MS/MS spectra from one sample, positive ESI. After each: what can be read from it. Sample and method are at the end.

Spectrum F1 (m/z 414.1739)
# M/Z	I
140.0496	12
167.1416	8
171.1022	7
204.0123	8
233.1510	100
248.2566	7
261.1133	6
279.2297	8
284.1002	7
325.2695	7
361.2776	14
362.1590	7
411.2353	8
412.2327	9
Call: Low-mass fragments fit 171.1022 C9H15O3+. Ranked ion formulas (unconfirmed): C17H29NNaO9+ (score 0.13, explains 59%). Eluted at 5.3 min.

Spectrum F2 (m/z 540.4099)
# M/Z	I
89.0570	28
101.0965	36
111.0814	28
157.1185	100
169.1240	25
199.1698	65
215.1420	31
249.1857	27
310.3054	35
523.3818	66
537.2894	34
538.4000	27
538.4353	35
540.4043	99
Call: Losses from the precursor: NH3 to 523.3818. Low-mass fragments fit 111.0814 C7H11O+, 101.0965 C6H13O+. Eluted at 5.5 min.

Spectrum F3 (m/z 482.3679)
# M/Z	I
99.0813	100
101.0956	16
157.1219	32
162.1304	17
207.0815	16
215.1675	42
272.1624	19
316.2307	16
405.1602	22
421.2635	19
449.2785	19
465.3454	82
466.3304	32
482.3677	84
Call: Tentative composition C24H52NO8+. This ion alone may not settle the call. Eluted at 5.2 min.

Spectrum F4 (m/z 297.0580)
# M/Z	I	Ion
88.0216	27	C3H6NS+
116.0533	100	C5H10NS+ (loss of C4H7NO5S)
117.0553	6
118.0504	8	C4H8NO3+ (loss of C5H9NO2S2)
148.0255	31	C5H10NS2+ (loss of C4H7NO5)
149.0238	4
Call: Tentative composition C9H17N2O5S2+. Confidence 0.87. Eluted at 5.5 min.

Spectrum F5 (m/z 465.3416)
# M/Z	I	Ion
99.0808	78	C6H11O+
101.0961	9	C6H13O+
117.0913	13	C6H13O2+
153.0732	6
157.1221	100	C9H17O2+
158.1268	8
175.1295	7
215.1644	18	C12H23O3+
251.1890	5
273.2093	11
401.7270	5
415.1686	7
463.1881	7
465.3355	6
Call: C24H49O8+; most likely C24H48O8 as [M+H]+. No structure assigned. Confidence 0.74. Eluted at 5.1 min.
Chance of each structure: PPG (8), CC(O)COC(C)COC(C)COC(C)COC(C)COC(C)COC(C)COC(C)CO as [M+H-H2O]+ (0.14); CCC(C)(C)C(=O)OCC(C)OCC(C)OCC(C)OCC(C)OCC(C)OCC(C)O as [M+H]+ (0.04); none of these (0.82)

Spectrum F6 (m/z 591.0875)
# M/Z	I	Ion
97.0991	8
115.0773	6
116.0528	29
133.0865	17
137.0597	6	C8H9O2+
165.0943	6
240.1304	7
277.2145	8
327.0074	100
328.0130	6
329.0021	43	C11H11ClNaO8+
529.3488	9
589.3333	14
589.3903	25
Call: Tentative composition C25H25ClNaO13+. Confidence 0.55. Eluted at 5.1 min.

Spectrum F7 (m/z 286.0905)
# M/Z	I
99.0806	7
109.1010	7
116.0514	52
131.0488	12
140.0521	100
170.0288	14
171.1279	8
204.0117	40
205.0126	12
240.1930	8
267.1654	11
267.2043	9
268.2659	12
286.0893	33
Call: Unassigned. Eluted at 5.1 min.

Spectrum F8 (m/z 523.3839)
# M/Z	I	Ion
99.0804	49	C6H11O+
101.0933	10
117.0915	20	C6H13O2+
157.1212	100	C9H17O2+
158.1259	12
175.1353	13
199.1674	27
213.1119	15	C11H17O4+
215.1653	23	C12H23O3+
225.0975	22	C8H17O7+
240.2688	14
282.2791	19
520.3220	15
521.3178	20
Call: Tentative composition C27H55O9+. Confidence 0.86. Eluted at 5.5 min.

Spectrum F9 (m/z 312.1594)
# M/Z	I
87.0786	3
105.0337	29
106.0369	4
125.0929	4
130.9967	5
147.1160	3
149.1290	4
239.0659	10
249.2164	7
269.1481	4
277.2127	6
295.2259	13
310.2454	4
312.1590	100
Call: Composition C19H22NO3+; not identified further. Eluted at 5.1 min.

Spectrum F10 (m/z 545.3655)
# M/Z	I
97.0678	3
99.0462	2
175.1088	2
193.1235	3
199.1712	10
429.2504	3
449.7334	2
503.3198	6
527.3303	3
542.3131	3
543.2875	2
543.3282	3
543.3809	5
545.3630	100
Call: Tentative composition C27H54NaO9+. This ion alone may not settle the call. Eluted at 5.4 min.

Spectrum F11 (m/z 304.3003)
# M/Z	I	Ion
91.0542	11	C7H7+
95.0852	1	C7H11+
208.1036	1
212.2373	17	C14H30N+ (loss of C7H8)
213.2372	3
223.1745	1
257.2197	1
274.1331	1
284.2911	1
285.3017	1
302.2205	2
302.3102	2
302.7391	1
304.3002	100	C21H38N+ precursor
Call: [M]+ of C21H38N; a weak lead is Benzododecinium, CCCCCCCCCCCC[N+](C)(C)Cc1ccccc1 or something close to it. Likely class: Benzene and substituted derivatives. A better scan would help confirm this. Confidence 0.54. Eluted at 5.7 min.
Chance of each structure for C21H38N [M]+: Benzododecinium, CCCCCCCCCCCC[N+](C)(C)Cc1ccccc1 (0.54); benzyl-decyl-diethylazanium, CCCCCCCCCC[N+](CC)(CC)Cc1ccccc1 (0.06); none of these (0.40)

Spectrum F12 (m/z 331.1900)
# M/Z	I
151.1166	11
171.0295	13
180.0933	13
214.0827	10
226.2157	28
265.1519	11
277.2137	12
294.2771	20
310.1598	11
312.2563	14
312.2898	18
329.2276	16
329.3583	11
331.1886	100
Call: Tentative composition C18H28NaO4+. A better scan would help confirm this. Some main peaks are unassigned, so the spectrum may be mixed. Eluted at 5.2 min.

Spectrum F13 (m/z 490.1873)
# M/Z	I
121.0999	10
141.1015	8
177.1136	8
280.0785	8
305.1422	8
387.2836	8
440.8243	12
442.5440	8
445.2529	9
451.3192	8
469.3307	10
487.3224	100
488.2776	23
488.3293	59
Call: Unknown. Eluted at 5.2 min.

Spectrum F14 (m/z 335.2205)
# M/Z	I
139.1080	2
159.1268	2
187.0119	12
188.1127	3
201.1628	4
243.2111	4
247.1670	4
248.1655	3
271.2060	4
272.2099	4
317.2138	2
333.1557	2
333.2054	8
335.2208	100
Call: Tentative composition C20H31O4+. Eluted at 5.3 min.

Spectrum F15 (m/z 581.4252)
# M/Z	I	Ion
99.0797	58	C6H11O+
101.0945	8
115.0759	10	C6H11O2+
117.0926	13
133.0858	13
157.1231	100	C9H17O2+
158.1248	10
175.1340	15
199.1242	8
215.1658	22
578.3818	10
579.3069	8
579.3540	11
579.6805	11
Call: Tentative composition C30H61O10+. A better scan would help confirm this. Confidence 0.77. Eluted at 5.8 min.
